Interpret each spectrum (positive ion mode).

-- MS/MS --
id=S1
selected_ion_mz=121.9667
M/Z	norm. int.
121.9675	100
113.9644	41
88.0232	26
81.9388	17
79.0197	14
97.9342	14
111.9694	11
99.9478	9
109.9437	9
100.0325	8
Likely inorganic or metal-containing ion. Estimated probability 0.65. RT 5.3 min.

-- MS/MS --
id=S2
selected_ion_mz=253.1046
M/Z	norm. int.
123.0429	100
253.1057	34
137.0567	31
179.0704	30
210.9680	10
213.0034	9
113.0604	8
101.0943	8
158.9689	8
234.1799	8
No confident match or formula. RT 5.3 min.

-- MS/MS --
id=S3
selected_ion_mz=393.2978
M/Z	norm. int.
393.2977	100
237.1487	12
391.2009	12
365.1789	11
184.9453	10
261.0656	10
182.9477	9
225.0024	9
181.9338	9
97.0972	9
Ion formula probably C22H42NaO4+. This ion alone may not settle the call. RT 5.5 min.

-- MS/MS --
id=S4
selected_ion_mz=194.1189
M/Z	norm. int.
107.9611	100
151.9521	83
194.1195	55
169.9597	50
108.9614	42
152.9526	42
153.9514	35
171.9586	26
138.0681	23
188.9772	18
Likely inorganic or metal-containing ion. Estimated probability 0.80. RT 5.5 min.

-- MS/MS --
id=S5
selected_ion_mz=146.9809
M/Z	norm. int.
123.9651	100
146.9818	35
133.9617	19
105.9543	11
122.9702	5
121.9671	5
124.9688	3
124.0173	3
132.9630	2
Likely inorganic or metal-containing ion. Estimated probability 0.80. RT 5.6 min.

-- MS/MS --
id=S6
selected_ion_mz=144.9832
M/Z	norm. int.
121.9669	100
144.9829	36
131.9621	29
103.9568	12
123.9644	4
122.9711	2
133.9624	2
Likely chromium adduct ion: CrC2H7NO3+. This scan alone may not settle the call. Estimated probability 0.79. RT 5.8 min.

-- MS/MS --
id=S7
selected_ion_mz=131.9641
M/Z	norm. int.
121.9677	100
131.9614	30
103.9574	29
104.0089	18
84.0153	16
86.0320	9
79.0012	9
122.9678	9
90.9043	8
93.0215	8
Likely inorganic or metal-containing ion. This scan alone may not settle the call. Estimated probability 0.69. RT 5.9 min.

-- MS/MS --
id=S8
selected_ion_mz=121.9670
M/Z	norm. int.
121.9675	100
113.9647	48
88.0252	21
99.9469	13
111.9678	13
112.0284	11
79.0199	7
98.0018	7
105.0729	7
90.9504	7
Likely inorganic or metal-containing ion. This scan alone may not settle the call. Estimated probability 0.78. RT 6.0 min.

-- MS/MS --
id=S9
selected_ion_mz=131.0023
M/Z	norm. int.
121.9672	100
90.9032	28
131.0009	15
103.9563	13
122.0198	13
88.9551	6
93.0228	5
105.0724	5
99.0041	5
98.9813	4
Likely inorganic or metal-containing ion. Estimated probability 0.80. RT 6.1 min.

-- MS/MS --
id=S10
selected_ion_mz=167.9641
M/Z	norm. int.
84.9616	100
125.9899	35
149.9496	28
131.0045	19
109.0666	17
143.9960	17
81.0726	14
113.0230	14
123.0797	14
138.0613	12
Likely inorganic or metal-containing ion. This scan alone may not settle the call. Estimated probability 0.78. RT 6.1 min.

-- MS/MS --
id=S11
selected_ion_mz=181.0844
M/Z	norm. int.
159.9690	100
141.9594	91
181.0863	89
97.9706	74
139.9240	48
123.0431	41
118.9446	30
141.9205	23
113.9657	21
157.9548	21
Not annotated. RT 6.2 min.

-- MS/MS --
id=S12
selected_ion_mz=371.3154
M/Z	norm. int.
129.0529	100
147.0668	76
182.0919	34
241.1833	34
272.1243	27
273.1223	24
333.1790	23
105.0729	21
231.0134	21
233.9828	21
Ion formula probably C22H43O4+. Much of the strong signal is not assigned to this ion. RT 6.3 min.

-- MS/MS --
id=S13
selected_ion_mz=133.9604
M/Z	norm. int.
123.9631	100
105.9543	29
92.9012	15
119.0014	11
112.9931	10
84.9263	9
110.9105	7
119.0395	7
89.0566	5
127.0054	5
Likely inorganic or metal-containing ion. This scan alone may not settle the call. Estimated probability 0.77. RT 6.3 min.

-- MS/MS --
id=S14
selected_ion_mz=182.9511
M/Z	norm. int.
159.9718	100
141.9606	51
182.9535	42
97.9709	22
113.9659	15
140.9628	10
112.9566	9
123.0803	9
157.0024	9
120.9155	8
Likely inorganic or metal-containing ion. Estimated probability 0.65. RT 6.4 min.

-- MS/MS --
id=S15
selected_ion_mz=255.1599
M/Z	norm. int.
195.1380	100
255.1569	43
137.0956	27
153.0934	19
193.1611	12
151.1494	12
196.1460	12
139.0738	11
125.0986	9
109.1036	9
Ion formula probably C14H23O4+. Estimated probability 0.80. RT 6.4 min.
Peak formulas, by exact mass: 151.1494 C11H19+; 195.1380 C12H19O2+ loss of C2H4O2

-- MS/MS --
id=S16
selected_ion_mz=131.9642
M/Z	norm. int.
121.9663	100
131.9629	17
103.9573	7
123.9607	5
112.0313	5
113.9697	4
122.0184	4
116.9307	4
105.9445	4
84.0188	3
Likely inorganic or metal-containing ion. Estimated probability 0.80. RT 6.5 min.

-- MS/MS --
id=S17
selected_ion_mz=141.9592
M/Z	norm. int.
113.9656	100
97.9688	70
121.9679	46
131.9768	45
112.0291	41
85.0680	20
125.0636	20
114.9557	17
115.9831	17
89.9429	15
Likely inorganic or metal-containing ion. Estimated probability 0.65. RT 6.5 min.

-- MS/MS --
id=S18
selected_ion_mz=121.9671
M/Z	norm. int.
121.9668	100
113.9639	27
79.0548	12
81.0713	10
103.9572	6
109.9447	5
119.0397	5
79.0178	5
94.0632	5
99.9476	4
Likely inorganic or metal-containing ion. This scan alone may not settle the call. Estimated probability 0.78. RT 6.5 min.

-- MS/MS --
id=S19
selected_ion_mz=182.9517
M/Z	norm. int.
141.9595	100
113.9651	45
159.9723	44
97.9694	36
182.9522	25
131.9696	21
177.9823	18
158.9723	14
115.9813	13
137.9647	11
Likely inorganic or metal-containing ion. Estimated probability 0.65. RT 6.8 min.

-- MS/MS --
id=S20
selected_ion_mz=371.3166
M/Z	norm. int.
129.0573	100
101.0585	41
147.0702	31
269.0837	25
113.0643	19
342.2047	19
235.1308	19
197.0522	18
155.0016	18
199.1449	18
Ion formula probably C22H43O4+. This scan alone may not settle the call. Much of the strong signal is not assigned to this ion. RT 6.8 min.

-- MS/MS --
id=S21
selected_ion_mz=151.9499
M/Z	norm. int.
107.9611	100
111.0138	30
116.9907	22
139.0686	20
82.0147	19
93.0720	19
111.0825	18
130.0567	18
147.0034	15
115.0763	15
Losses from the precursor: CO2 to 107.9611. RT 6.8 min.

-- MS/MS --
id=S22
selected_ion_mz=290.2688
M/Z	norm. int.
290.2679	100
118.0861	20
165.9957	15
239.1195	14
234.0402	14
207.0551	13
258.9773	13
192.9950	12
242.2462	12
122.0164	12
No annotation. RT 6.8 min.

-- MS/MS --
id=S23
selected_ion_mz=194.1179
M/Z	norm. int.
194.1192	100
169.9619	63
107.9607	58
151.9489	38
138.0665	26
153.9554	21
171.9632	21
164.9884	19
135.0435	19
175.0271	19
Ion formula probably C11H16NO2+. Much of the strong signal is not assigned to this ion. RT 6.8 min.

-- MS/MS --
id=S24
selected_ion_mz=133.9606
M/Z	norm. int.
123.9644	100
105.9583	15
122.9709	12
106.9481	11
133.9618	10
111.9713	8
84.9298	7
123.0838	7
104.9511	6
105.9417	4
Likely inorganic or metal-containing ion. Estimated probability 0.80. RT 6.8 min.

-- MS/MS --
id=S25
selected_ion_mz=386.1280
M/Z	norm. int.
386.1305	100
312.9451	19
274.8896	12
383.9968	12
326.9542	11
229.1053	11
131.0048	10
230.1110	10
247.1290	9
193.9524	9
Ion formula probably C18H20N5O3S+. This scan alone may not settle the call. RT 6.9 min.

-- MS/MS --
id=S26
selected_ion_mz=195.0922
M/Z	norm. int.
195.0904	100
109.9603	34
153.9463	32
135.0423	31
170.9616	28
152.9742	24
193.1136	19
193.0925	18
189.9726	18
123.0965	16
No annotation. RT 6.9 min.

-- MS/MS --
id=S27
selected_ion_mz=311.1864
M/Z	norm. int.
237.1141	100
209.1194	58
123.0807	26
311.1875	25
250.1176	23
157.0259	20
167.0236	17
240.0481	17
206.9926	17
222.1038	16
Ion formula probably C17H27O5+. This spectrum alone may not be enough to confirm it. Much of the strong signal is not assigned to this ion. RT 7.0 min.

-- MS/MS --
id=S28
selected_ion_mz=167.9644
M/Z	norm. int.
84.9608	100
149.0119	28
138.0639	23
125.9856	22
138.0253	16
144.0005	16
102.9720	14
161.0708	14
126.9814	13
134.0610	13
Likely inorganic or metal-containing ion. This scan alone may not settle the call. Estimated probability 0.78. RT 7.0 min.

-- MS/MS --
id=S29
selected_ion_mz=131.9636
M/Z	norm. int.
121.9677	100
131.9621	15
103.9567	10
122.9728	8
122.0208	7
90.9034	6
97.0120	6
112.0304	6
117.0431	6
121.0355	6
Likely inorganic or metal-containing ion. Estimated probability 0.80. RT 7.0 min.

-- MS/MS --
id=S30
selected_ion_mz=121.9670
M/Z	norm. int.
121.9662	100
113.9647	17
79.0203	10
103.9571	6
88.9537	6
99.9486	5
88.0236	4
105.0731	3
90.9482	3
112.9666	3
Likely inorganic or metal-containing ion. Estimated probability 0.65. RT 7.1 min.

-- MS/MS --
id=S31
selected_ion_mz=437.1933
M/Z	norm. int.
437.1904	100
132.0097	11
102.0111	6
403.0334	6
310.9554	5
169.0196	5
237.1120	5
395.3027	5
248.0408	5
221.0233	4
Unassigned. RT 7.2 min.

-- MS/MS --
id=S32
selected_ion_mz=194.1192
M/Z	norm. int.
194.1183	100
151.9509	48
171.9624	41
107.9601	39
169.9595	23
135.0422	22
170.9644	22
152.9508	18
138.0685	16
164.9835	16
Likely inorganic or metal-containing ion. This scan alone may not settle the call. Estimated probability 0.78. RT 7.2 min.

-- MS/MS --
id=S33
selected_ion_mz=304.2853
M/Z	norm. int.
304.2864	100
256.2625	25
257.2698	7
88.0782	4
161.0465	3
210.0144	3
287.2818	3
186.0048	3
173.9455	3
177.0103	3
Ion formula probably C17H38NO3+. This scan alone may not settle the call. RT 7.2 min.

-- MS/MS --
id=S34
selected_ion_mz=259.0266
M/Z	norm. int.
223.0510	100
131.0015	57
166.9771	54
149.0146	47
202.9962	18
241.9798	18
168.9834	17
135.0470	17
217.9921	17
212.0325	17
Losses from the precursor: HCl to 223.0510. RT 7.3 min.

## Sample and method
Species: Mus musculus
Instrument: maXis 4G
Study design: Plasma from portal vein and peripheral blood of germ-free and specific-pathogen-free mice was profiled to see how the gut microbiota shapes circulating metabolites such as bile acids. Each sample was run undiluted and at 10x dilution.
Sample metadata: material: portal vein blood plasma; setting: specific-pathogen-free; extract: methanol; dose: 10x dilution
Data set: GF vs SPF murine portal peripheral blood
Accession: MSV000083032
